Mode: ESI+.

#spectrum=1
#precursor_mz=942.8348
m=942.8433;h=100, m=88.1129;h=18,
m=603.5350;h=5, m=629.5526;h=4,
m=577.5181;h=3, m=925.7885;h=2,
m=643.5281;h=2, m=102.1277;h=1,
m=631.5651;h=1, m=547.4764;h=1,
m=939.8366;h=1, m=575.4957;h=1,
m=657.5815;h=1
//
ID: Fragments with one fitting formula: 102.1277 C6H16N+, 88.1129 C5H14N+. No confident formula. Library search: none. Eluted at 10.2 min.

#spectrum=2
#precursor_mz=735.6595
m=630.5547;h=100 <C41H74O4+•>, m=410.3340;h=71,
m=409.3296;h=71 <C25H45O4+>, m=436.3512;h=59,
m=435.3474;h=39 <C27H47O4+>, m=718.6145;h=23,
m=438.3697;h=17, m=602.5262;h=13 <C39H70O4+•>,
m=437.3582;h=13, m=629.5481;h=12,
m=464.3939;h=8, m=548.4780;h=7,
m=576.5063;h=6, m=520.4407;h=6,
m=629.5762;h=6, m=184.0720;h=6,
m=291.2688;h=5 <C20H35O+>, m=519.4435;h=5 <C33H59O4+>,
m=464.3690;h=5, m=574.4927;h=5,
m=102.1267;h=5 <C6H16N+>, m=658.5865;h=5,
m=339.2864;h=5, m=634.6547;h=5,
m=59.0632;h=5, m=265.2515;h=5 <C18H33O+>,
m=382.2976;h=5, m=718.5726;h=4,
m=700.5875;h=4, m=602.5098;h=4,
m=340.2873;h=4, m=466.4056;h=3,
m=492.4146;h=3, m=700.6120;h=3
//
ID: Best ion formula, uncertain: C45H87N2O5+. Another ion of the same compound would help confirm this. Eluted at 9.0 min.

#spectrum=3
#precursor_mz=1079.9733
m=1079.9713;h=100 <precursor>, m=994.8876;h=14 <C68H116NO3+ (loss of CH11NO3)>,
m=1019.8959;h=4 <C67H119O6+ (loss of C2H8N2)>, m=1021.8857;h=2 <C65H117N2O6+ (loss of C4H10)>,
m=59.0633;h=2, m=1021.9264;h=2 <C66H121N2O5+ (loss of C3H6O)>,
m=780.6865;h=1 <C51H90NO4+>, m=779.7005;h=1 <C51H91N2O3+>,
m=1035.8503;h=1, m=1062.9553;h=1,
m=369.3529;h=1
//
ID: Best ion formula, uncertain: C69H127N2O6+. Another ion of the same compound would help confirm this. Eluted at 11.5 min.

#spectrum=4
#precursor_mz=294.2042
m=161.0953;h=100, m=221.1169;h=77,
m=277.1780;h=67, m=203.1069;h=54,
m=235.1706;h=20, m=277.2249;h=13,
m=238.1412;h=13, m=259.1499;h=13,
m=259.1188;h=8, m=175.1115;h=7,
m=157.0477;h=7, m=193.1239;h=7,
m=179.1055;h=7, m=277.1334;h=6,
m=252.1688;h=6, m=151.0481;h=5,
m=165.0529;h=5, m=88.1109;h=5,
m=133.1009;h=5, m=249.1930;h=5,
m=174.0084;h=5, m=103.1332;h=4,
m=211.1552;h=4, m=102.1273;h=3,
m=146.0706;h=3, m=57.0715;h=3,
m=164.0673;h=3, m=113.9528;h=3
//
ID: Neutral losses: NH3 to 277.1780, C4H8 to 238.1412. Fragments with one fitting formula: 133.1009 C10H13+. No confident formula. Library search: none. Eluted at 12.3 min.

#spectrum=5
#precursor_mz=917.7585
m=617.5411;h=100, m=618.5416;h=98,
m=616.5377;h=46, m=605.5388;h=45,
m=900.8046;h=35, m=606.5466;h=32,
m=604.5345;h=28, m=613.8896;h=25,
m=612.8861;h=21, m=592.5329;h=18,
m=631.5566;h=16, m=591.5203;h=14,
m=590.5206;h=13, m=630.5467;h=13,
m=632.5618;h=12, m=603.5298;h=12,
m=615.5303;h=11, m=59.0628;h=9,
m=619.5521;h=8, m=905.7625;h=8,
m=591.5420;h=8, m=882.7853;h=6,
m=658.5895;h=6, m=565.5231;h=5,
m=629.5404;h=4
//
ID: The ion is C58H102NaO6+. Another ion of the same compound would help confirm this. Eluted at 10.5 min.

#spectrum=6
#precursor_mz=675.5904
m=675.5929;h=100 <precursor>, m=657.5828;h=33 <C43H77O4+ (loss of H2O)>,
m=657.6332;h=27, m=341.3052;h=9 <C21H41O3+>,
m=391.3224;h=7 <C25H43O3+>, m=317.2842;h=5 <C22H37O+>,
m=639.6273;h=3, m=367.3207;h=2 <C23H43O3+>,
m=299.2709;h=2, m=263.2596;h=2,
m=313.2690;h=2, m=419.3532;h=2 <C27H47O3+>,
m=583.5466;h=2 <C40H71O2+ (loss of C3H8O3)>, m=262.2525;h=2
//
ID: Best ion formula, uncertain: C43H79O5+. Eluted at 8.7 min.

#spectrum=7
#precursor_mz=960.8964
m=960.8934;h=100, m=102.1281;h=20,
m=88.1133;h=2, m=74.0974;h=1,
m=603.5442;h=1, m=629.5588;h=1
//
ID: Best ion formula, uncertain: C61H118NO6+. Eluted at 10.6 min.

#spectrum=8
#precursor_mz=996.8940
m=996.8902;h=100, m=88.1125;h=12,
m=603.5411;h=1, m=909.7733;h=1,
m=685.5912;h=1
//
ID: Best ion formula, uncertain: C64H118NO6+. Eluted at 10.6 min.

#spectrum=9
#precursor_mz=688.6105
m=369.3516;h=100 <C27H45+>, m=688.6124;h=15,
m=243.2108;h=5 <C18H27+>
//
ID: Tentatively the lipid CE 20:5 (C47H74O2, [M+NH4]+). Eluted at 10.4 min.

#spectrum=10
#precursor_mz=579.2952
m=301.1408;h=100 <C16H22NaO4+>, m=579.2925;h=20 <precursor>
//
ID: The ion is C32H44NaO8+. This scan alone may not settle the call. Eluted at 11.2 min.

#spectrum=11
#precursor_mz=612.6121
m=612.6064;h=100 <precursor>, m=264.2683;h=44 <C18H34N+>,
m=577.5208;h=23, m=313.2746;h=12 <C22H35N+•>,
m=339.2887;h=10, m=594.6122;h=4,
m=610.6715;h=1
//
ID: Best ion formula, uncertain: C42H78NO+. Another ion of the same compound would help confirm this. Eluted at 8.4 min.

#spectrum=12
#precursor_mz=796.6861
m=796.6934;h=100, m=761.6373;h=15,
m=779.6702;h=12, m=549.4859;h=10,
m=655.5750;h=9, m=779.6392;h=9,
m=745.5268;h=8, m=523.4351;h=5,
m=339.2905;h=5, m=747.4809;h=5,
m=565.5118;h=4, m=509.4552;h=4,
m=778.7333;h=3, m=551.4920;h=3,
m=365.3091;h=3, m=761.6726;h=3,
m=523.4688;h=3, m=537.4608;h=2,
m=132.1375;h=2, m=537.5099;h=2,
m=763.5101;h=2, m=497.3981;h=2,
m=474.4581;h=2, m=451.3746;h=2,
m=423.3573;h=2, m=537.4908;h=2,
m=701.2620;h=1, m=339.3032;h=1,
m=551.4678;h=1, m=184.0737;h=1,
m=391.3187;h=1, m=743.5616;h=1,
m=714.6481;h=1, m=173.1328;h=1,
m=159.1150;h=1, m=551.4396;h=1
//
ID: Fragments with one fitting formula: 173.1328 C13H17+, 132.1375 C7H18NO+. No confident formula. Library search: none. Eluted at 9.1 min.

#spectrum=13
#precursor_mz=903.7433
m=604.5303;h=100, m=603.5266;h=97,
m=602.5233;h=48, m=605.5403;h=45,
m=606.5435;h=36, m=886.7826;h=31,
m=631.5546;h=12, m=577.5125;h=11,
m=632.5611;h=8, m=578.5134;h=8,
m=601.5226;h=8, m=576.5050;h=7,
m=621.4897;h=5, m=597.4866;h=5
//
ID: The ion is C57H100NaO6+. Another ion of the same compound would help confirm this. Eluted at 10.4 min.

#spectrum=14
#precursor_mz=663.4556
m=663.4546;h=100 <precursor>, m=607.3926;h=28 <C38H56O4P+ (loss of C4H8)>,
m=495.2688;h=23, m=551.3271;h=20 <C34H48O4P+>,
m=439.2120;h=3, m=439.1885;h=2,
m=383.1382;h=2 <C22H24O4P+>, m=342.3104;h=1
//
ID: Tentatively Tris(2,4-di-tert-butylphenyl)phosphate, CC(C)(C)c1ccc(OP(=O)(Oc2ccc(C(C)(C)C)cc2C(C)(C)C)Oc2ccc(C(C)(C)C)cc2C(C)(C)C)c(C(C)(C)C)c1 or a related isomer (C42H63O4P, [M+H]+). Likely class: Organic phosphoric acids and derivatives. Eluted at 12.2 min.
Ranked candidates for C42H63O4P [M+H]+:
Tris(2,4-di-tert-butylphenyl)phosphate, CC(C)(C)c1ccc(OP(=O)(Oc2ccc(C(C)(C)C)cc2C(C)(C)C)Oc2ccc(C(C)(C)C)cc2C(C)(C)C)c(C(C)(C)C)c1 (37%)
tris(3,5-ditert-butylphenyl) phosphate, CC(C)(C)c1cc(OP(=O)(Oc2cc(C(C)(C)C)cc(C(C)(C)C)c2)Oc2cc(C(C)(C)C)cc(C(C)(C)C)c2)cc(C(C)(C)C)c1 (8%)
tris(2,5-ditert-butylphenyl) phosphate, CC(C)(C)c1ccc(C(C)(C)C)c(OP(=O)(Oc2cc(C(C)(C)C)ccc2C(C)(C)C)Oc2cc(C(C)(C)C)ccc2C(C)(C)C)c1 (6%)
tris(3,4-ditert-butylphenyl) phosphate, CC(C)(C)c1ccc(OP(=O)(Oc2ccc(C(C)(C)C)c(C(C)(C)C)c2)Oc2ccc(C(C)(C)C)c(C(C)(C)C)c2)cc1C(C)(C)C (5%)
tris(2,3-ditert-butylphenyl) phosphate, CC(C)(C)c1cccc(OP(=O)(Oc2cccc(C(C)(C)C)c2C(C)(C)C)Oc2cccc(C(C)(C)C)c2C(C)(C)C)c1C(C)(C)C (4%)
other (40%)

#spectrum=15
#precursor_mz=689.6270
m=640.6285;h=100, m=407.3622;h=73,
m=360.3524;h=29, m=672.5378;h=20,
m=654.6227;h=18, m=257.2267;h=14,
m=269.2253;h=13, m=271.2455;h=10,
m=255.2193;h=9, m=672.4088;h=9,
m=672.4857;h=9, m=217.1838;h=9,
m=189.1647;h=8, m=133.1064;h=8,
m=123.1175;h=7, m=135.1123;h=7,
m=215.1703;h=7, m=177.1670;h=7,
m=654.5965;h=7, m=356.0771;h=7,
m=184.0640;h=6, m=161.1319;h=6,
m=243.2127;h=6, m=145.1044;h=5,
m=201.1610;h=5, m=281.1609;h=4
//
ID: Fragments with one fitting formula: 161.1319 C12H17+, 135.1123 C5H15N2O2+, 123.1175 C9H15+. No confident formula. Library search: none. Eluted at 9.2 min.

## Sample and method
Organism or sample type: Homo sapiens
Medium: delipidated serum DMEM
Genotype: non-targeting shRNA control
Strain: HuH-7 Lok
Time: 24 h
Treatment: oleic acid 200 uM
Method: positive mode QTOF lipidomics
Material: cultured hepatoma cells
Dataset: Metabolomics Workbench ST000678 - GNPS - Functional genomics study on Non Alcoholic fatty liver disease (NAFLD)
